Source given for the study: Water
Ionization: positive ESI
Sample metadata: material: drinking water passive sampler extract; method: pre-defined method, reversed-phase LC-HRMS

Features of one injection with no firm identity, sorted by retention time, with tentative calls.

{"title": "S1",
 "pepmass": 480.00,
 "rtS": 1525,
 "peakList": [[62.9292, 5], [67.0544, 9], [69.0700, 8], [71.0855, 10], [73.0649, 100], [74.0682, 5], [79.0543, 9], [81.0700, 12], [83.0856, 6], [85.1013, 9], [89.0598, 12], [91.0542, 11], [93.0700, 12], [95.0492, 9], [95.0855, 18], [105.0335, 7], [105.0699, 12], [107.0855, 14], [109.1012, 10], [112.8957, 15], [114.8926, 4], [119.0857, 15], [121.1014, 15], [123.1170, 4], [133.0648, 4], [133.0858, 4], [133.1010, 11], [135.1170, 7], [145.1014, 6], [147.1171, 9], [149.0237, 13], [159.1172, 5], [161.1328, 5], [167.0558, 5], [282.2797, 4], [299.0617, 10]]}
Likely inorganic or metal-containing ion. This scan alone may not settle the call. Estimated probability 0.78.

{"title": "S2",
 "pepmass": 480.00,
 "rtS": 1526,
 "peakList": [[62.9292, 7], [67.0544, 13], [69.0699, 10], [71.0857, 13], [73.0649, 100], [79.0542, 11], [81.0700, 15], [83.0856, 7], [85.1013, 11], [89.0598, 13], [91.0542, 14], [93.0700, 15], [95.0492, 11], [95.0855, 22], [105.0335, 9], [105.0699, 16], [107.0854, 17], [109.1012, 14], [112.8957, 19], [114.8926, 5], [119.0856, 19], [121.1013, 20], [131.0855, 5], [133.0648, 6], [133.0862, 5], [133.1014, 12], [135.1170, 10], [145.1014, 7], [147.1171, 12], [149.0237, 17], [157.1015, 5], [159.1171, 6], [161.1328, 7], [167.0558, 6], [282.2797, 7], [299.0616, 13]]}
Likely inorganic or metal-containing ion. This scan alone may not settle the call. Estimated probability 0.78.

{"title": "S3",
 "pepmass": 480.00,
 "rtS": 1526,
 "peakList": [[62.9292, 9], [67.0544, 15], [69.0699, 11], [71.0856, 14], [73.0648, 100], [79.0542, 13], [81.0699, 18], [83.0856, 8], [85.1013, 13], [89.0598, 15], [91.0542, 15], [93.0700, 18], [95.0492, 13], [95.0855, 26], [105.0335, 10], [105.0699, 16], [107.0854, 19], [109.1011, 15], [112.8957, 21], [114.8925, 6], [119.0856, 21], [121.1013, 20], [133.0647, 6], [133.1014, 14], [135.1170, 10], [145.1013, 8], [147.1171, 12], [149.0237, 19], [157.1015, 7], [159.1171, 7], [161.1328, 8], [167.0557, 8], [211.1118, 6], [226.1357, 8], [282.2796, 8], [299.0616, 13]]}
Likely inorganic or metal-containing ion. This scan alone may not settle the call. Estimated probability 0.78.

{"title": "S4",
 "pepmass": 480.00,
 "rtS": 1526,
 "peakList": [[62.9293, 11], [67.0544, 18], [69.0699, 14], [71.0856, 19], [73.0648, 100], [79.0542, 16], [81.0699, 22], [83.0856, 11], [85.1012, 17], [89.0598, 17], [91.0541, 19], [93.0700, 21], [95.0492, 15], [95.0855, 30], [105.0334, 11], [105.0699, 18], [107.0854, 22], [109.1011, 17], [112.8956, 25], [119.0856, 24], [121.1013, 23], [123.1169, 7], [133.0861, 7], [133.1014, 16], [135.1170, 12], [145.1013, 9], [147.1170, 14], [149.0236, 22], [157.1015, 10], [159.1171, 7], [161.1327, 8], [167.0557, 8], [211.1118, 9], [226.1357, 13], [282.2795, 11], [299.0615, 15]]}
Likely inorganic or metal-containing ion. This scan alone may not settle the call. Estimated probability 0.78.

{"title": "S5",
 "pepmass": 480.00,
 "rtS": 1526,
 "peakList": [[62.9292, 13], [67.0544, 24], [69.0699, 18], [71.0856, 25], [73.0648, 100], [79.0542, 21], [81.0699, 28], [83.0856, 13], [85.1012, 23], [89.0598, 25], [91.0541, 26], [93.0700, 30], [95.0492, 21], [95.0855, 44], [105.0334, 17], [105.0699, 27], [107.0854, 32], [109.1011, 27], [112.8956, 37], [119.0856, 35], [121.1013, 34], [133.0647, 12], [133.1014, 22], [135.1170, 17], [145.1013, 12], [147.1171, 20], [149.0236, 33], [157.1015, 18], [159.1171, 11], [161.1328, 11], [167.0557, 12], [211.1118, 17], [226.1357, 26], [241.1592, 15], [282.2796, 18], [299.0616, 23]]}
Likely inorganic or metal-containing ion. This scan alone may not settle the call. Estimated probability 0.78.

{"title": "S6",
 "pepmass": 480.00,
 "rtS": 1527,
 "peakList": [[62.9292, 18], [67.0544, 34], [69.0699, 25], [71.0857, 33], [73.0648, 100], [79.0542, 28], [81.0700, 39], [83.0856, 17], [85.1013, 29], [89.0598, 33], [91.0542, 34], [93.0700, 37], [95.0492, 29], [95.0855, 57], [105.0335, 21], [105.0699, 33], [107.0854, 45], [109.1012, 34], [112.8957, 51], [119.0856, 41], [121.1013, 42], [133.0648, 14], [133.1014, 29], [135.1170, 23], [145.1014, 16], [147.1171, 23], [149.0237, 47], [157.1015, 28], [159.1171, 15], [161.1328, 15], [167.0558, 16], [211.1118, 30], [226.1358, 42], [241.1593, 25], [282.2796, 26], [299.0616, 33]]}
Likely inorganic or metal-containing ion. This scan alone may not settle the call. Estimated probability 0.78.

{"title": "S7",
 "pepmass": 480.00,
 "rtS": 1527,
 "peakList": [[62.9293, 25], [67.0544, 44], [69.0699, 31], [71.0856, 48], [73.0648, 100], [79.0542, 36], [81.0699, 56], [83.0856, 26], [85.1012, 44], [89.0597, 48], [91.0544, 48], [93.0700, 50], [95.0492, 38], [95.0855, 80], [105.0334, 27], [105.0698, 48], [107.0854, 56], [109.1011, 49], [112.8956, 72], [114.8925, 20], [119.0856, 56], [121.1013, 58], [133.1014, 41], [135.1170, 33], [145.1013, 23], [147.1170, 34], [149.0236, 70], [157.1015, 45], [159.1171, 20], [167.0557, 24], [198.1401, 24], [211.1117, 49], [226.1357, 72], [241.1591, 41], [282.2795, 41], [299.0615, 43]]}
Likely inorganic or metal-containing ion. This scan alone may not settle the call. Estimated probability 0.78.

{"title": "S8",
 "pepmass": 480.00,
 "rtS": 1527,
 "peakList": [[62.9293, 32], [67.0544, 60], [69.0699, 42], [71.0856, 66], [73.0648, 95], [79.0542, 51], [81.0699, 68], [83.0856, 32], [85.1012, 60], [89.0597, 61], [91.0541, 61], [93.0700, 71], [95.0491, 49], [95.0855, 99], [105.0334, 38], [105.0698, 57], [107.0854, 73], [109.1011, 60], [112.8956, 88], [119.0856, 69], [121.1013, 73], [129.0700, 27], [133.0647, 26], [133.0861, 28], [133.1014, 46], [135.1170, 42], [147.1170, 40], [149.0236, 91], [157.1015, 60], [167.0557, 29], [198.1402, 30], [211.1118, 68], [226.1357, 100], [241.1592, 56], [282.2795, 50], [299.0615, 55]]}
Likely inorganic or metal-containing ion. This scan alone may not settle the call. Estimated probability 0.78.

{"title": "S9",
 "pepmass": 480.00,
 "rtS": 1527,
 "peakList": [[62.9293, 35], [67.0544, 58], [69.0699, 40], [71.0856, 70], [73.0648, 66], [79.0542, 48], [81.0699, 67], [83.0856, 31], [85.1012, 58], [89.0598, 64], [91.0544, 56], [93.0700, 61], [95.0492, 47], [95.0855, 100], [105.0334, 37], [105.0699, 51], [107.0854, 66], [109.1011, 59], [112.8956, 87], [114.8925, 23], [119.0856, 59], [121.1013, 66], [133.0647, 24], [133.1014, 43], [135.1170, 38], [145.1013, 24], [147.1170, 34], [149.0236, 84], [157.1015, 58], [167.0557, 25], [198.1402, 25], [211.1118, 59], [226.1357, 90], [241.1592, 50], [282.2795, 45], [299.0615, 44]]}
Likely inorganic or metal-containing ion. This scan alone may not settle the call. Estimated probability 0.78.

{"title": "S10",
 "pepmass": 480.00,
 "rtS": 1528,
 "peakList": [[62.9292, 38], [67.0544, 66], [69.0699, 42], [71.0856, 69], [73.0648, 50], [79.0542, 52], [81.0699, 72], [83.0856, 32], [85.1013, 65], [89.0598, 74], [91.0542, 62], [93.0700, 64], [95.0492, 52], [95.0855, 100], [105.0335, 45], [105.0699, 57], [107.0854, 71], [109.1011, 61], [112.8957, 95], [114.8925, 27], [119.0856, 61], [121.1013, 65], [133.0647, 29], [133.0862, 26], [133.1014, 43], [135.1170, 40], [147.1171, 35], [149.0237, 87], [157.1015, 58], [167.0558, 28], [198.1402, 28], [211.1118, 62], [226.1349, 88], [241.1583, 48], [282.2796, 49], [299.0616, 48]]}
Likely inorganic or metal-containing ion. This scan alone may not settle the call. Estimated probability 0.78.

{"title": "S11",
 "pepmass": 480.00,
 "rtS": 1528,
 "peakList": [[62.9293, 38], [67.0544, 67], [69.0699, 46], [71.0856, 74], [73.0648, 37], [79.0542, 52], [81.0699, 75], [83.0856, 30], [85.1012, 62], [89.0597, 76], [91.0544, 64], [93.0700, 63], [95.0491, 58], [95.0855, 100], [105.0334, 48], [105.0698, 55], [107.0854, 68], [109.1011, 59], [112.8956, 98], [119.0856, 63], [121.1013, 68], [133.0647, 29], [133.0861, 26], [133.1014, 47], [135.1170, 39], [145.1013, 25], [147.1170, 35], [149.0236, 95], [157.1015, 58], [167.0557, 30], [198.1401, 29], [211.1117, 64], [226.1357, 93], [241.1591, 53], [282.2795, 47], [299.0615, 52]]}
Likely inorganic or metal-containing ion. This scan alone may not settle the call. Estimated probability 0.78.

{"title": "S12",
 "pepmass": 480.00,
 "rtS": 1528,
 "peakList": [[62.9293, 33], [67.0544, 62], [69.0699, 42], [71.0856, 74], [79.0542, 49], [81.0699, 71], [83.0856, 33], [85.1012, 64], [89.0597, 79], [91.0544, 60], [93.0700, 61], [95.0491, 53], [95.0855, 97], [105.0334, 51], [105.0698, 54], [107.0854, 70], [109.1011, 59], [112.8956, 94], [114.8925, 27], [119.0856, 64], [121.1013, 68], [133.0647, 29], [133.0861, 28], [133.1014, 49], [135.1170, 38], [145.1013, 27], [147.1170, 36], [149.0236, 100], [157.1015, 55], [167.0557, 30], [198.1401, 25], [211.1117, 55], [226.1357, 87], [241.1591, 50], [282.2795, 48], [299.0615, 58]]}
Likely inorganic or metal-containing ion. This scan alone may not settle the call. Estimated probability 0.78.

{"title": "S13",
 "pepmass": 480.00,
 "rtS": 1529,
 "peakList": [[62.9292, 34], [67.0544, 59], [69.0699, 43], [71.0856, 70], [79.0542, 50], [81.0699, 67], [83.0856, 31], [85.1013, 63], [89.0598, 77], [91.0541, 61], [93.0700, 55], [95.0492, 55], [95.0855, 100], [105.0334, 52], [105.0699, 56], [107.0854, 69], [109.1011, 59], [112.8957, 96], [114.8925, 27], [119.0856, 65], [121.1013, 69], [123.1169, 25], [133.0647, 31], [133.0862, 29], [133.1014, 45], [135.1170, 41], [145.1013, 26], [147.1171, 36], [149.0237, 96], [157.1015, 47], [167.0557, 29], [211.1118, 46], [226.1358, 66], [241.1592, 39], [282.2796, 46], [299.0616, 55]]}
Likely inorganic or metal-containing ion. This scan alone may not settle the call. Estimated probability 0.78.

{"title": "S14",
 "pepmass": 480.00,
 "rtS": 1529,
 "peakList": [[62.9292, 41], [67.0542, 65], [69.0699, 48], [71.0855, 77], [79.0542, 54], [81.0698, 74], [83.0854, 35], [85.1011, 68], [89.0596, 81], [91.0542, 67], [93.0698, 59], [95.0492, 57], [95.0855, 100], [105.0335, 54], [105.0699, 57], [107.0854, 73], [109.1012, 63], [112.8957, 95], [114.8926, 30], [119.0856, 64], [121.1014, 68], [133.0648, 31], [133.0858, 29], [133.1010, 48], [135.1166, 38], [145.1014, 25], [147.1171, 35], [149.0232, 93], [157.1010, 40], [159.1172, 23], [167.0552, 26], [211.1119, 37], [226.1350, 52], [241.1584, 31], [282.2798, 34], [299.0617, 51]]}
Likely inorganic or metal-containing ion. This scan alone may not settle the call. Estimated probability 0.78.

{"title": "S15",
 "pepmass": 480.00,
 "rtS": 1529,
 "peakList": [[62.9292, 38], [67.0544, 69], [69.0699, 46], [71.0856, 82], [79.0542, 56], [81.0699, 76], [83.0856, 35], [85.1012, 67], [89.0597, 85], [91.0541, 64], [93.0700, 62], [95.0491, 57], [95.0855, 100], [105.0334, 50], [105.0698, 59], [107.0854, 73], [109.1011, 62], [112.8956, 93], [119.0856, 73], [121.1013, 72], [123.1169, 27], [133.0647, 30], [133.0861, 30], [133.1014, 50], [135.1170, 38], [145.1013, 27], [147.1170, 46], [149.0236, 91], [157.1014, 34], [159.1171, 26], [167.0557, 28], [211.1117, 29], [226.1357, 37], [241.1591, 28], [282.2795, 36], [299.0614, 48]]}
Likely inorganic or metal-containing ion. This scan alone may not settle the call. Estimated probability 0.78.

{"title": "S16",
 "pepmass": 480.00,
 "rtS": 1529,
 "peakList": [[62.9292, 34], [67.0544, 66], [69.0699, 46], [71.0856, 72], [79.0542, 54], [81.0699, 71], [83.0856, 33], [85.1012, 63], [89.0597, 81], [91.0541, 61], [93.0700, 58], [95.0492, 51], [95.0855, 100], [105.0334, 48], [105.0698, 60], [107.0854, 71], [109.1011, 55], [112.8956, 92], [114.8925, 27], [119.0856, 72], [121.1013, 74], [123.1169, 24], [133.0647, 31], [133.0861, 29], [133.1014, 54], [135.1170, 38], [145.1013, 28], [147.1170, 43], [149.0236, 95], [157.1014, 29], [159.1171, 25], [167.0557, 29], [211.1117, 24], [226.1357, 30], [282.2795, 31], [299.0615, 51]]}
Likely inorganic or metal-containing ion. This scan alone may not settle the call. Estimated probability 0.78.
